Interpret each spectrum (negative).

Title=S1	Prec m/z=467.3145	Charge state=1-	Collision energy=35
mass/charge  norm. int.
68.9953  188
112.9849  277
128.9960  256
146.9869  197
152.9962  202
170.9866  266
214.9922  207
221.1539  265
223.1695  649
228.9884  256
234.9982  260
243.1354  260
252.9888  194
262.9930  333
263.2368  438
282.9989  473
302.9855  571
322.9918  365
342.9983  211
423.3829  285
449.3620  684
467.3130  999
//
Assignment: The ion is C28H44NaO4-. This ion alone may not settle the call. The spectrum may be mixed. Observed at 669 s.

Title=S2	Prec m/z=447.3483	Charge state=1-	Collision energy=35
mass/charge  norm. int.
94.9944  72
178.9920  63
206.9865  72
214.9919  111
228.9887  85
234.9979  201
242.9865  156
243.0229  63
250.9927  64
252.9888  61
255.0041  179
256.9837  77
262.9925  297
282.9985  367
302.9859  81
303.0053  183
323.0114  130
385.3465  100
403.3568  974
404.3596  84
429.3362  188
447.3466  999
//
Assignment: Mass differences fit CO2 to 403.3568. Peaks explained: 429.3362 C28H45O3-, 403.3568 C27H47O2-, 385.3465 C27H45O-. Tentatively the lipid FA 28:4;O2 (C28H48O4, [M-H]-). The spectrum may be mixed. Observed at 679 s.

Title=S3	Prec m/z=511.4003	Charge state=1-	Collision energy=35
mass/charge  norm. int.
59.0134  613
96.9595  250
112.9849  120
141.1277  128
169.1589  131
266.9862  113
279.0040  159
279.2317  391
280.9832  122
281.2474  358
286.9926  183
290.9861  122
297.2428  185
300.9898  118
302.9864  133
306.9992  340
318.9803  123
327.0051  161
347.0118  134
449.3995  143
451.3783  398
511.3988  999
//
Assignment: Peaks explained: 297.2428 C18H33O3-, 281.2474 C18H33O2-, 279.2317 C18H31O2-, 169.1589 C11H21O-, 141.1277 C9H17O-, 59.0134 C2H3O2-. The ion is C30H55O6-. The spectrum may be mixed. Observed at 685 s.

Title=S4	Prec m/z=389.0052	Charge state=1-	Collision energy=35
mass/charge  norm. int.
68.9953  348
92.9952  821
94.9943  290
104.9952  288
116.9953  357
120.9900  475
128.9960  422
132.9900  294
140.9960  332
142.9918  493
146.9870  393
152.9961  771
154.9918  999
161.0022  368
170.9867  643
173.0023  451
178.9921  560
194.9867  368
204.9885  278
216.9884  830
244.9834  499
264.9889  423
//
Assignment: No formula scored well. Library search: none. Observed at 695 s.

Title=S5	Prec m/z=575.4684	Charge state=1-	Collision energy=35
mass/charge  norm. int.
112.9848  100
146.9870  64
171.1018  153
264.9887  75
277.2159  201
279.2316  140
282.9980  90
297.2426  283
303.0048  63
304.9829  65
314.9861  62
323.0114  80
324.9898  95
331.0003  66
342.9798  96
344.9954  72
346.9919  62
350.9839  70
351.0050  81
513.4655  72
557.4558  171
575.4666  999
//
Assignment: Mass differences fit H2O to 557.4558. Main product ions: 557.4558 C36H61O4-, 513.4655 C35H61O2-, 297.2426 C18H33O3-, 279.2316 C18H31O2-, 277.2159 C18H29O2-, 171.1018 C9H15O3-. Likely formula C36H64O5 ([M-H]-, ion C36H63O5-). Observed at 747 s.

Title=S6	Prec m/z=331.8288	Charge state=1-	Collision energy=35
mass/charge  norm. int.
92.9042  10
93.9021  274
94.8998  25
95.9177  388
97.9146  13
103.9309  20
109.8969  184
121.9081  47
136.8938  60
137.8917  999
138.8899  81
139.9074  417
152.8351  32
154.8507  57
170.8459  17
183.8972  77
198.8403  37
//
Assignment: Likely inorganic or metal-containing ion. (p = 0.65). Observed at 783 s.

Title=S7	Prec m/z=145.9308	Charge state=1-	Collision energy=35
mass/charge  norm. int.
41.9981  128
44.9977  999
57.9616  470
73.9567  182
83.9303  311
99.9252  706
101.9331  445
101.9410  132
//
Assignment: Likely inorganic or metal-containing ion. (p = 0.80). Observed at 800 s.

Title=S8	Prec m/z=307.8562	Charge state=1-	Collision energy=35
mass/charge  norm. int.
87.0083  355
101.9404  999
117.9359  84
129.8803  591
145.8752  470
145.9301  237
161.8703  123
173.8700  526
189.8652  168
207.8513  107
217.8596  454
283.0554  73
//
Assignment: Likely inorganic or metal-containing ion. (p = 0.80). Observed at 872 s.

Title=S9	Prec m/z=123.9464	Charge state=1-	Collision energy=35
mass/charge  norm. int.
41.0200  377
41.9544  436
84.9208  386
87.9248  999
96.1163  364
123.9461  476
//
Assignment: Likely inorganic or metal-containing ion. (p = 0.65). Observed at 898 s.

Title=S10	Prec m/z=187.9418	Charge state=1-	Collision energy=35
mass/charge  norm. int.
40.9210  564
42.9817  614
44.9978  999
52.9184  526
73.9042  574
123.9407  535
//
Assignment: Likely inorganic or metal-containing ion. (p = 0.65). Observed at 899 s.

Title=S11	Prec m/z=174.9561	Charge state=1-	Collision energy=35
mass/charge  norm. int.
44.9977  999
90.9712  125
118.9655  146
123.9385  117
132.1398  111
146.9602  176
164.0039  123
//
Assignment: Likely inorganic or metal-containing ion. (p = 0.80). Observed at 900 s.

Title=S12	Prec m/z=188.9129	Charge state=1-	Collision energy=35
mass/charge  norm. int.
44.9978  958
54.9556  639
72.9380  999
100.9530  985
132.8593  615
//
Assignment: Likely inorganic or metal-containing ion. (p = 0.65) The spectrum may be mixed. Observed at 900 s.

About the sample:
Sample origin: Homo sapiens
MS platform: Thermo Orbitrap Fusion Lumos Tribrid
This injection: treatment: CD19 CAR T cell therapy; time: day 28 after CAR T infusion; material: bone marrow serum; clinical group: leukemia, short-term responder to CD19 CAR T therapy; method: reversed-phase negative; outcome: Short term responders
Study: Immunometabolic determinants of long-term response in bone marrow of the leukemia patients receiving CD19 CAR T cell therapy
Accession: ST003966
